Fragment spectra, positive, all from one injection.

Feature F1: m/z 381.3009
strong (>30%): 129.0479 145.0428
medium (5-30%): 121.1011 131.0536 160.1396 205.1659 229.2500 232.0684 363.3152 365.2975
The ion is C23H41O4+. A better scan would help confirm this. Retention 7.6 min.

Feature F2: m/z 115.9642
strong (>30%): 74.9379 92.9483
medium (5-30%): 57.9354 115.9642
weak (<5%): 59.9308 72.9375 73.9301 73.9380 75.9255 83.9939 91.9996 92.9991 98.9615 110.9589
Likely inorganic or metal-containing ion. (p = 0.80). Retention 7.6 min.

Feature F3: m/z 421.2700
strong (>30%): 98.9844 [H4O4P+] 155.0106 [C3H8O5P+] 183.0419 [C5H12O5P+]
medium (5-30%): 184.0738
weak (<5%): 57.0704 [C4H9+] 67.0548 71.0857 81.0700 164.8781 303.0362 370.0671
Best ion formula, uncertain: C21H42O6P+. (p = 0.58). Retention 7.6 min.

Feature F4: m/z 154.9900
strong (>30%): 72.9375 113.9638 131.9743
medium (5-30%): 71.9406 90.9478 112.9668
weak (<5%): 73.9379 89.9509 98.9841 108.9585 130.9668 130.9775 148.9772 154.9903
Likely inorganic or metal-containing ion. (p = 0.80). Retention 7.6 min.

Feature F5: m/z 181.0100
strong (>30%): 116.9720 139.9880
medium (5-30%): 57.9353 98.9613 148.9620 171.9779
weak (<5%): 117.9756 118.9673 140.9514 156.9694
Likely inorganic or metal-containing ion. (p = 0.80). Retention 7.6 min.

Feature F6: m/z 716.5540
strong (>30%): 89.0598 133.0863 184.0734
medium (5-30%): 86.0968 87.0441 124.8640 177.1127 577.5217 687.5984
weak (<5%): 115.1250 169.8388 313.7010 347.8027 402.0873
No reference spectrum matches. No confident formula. By mass alone: 133.0863 C6H13O3+, 89.0598 C4H9O2+, 87.0441 C4H7O2+, 86.0968 C5H12N+. Possible markers: 133.0863 (polyethylene glycol unit), 89.0598 (polyethylene glycol unit). Retention 7.7 min.

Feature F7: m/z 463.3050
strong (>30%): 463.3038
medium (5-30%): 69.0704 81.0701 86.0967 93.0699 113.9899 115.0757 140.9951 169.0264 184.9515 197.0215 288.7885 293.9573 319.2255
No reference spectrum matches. No confident formula. By mass alone: 115.0757 C6H11O2+, 93.0699 C7H9+, 86.0967 C5H12N+, 81.0701 C6H9+, 69.0704 C5H9+. Possible markers: 86.0967 (leucine or isoleucine immonium). Retention 7.7 min.

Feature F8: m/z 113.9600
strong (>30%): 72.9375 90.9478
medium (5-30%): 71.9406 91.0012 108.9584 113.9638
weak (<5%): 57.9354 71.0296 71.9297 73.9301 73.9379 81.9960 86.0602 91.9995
Likely inorganic or metal-containing ion. (p = 0.80). Retention 7.7 min.

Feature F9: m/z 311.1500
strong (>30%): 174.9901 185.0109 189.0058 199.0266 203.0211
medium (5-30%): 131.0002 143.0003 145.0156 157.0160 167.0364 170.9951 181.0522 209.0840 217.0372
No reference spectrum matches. No confident formula. Retention 7.7 min.

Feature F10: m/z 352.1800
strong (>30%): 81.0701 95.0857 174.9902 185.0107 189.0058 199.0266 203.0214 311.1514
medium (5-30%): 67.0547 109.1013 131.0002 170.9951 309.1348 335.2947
Likely metal adduct ion. A better scan would help confirm this. (p = 0.75). Retention 7.7 min.

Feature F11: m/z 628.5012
strong (>30%): 89.0599 [C4H9O2+] 133.0861 [C6H13O3+]
medium (5-30%): 71.0861 [C5H11+] 95.0860 [C7H11+] 177.1120 [C8H17O4+] 415.2564
weak (<5%): 57.0704 67.0549 79.0550 87.0445 91.0547 93.0704 107.0853 221.1387
Tentatively CCCCCCCCCCCCCCOCCOCCOCCOCCOCCOCCOCCOCCOCCO or a related isomer (C32H66O10, [M+NH4]+). Class: Organooxygen compounds. (p = 0.64). Retention 7.7 min.
Candidates for C32H66O10 [M+NH4]+, with the chance of each: CCCCCCCCCCCCCCOCCOCCOCCOCCOCCOCCOCCOCCOCCO, p=64%; none of these, p=36%

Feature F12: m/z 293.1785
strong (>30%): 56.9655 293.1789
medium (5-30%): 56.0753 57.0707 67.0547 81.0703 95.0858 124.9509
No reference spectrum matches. No confident formula. By mass alone: 95.0858 C7H11+, 81.0703 C6H9+, 67.0547 C5H7+. Retention 7.7 min.

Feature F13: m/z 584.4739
strong (>30%): 89.0599 [C4H9O2+] 133.0860 [C6H13O3+]
medium (5-30%): 177.1120 [C8H17O4+] 371.2285 [C16H35O9+]
weak (<5%): 71.0859 87.0441 [C4H7O2+] 90.0633 134.0891 155.0115 221.1389 283.1748 327.2003 342.3121 372.2339
Tentatively CCCCCCCCCCCCCCOCCOCCOCCOCCOCCOCCOCCOCCO or a related isomer (C30H62O9, [M+NH4]+). Class: Organooxygen compounds. (p = 0.60). Retention 7.7 min.
Candidates for C30H62O9 [M+NH4]+, with the chance of each: CCCCCCCCCCCCCCOCCOCCOCCOCCOCCOCCOCCOCCO, p=60%; none of these, p=40%

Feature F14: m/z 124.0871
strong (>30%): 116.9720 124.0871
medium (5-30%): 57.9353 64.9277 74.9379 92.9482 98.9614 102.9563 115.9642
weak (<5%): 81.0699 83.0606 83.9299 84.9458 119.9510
Likely inorganic or metal-containing ion. (p = 0.80). Retention 7.7 min.

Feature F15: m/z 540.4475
strong (>30%): 89.0599 133.0860 327.2013 [C14H31O8+]
medium (5-30%): 177.1123
weak (<5%): 71.0859 87.0441 90.0632 107.0704 134.0893 221.1386 239.1498 283.1749 328.2049
Tentatively CCCCCCCCCCCCCCOCCOCCOCCOCCOCCOCCOCCO or a related isomer (C28H58O8, [M+NH4]+). Class: Organooxygen compounds. (p = 0.61). Retention 7.8 min.
Candidates for C28H58O8 [M+NH4]+, with the chance of each: CCCCCCCCCCCCCCOCCOCCOCCOCCOCCOCCOCCO, p=61%; none of these, p=39%

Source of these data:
Species: Mus musculus
Mass spectrometer: Q Exactive
Study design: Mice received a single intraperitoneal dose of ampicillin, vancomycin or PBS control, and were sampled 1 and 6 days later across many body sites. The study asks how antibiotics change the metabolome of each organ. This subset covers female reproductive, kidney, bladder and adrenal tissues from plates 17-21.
Run details: sex: female; material: ovary; extract: methanol-water (1:1); method: C18 reverse phase, positive ESI, Q Exactive
Data set: ABX 3D Mouse Plates 17-21
Keywords: Antibiotics, mouse models
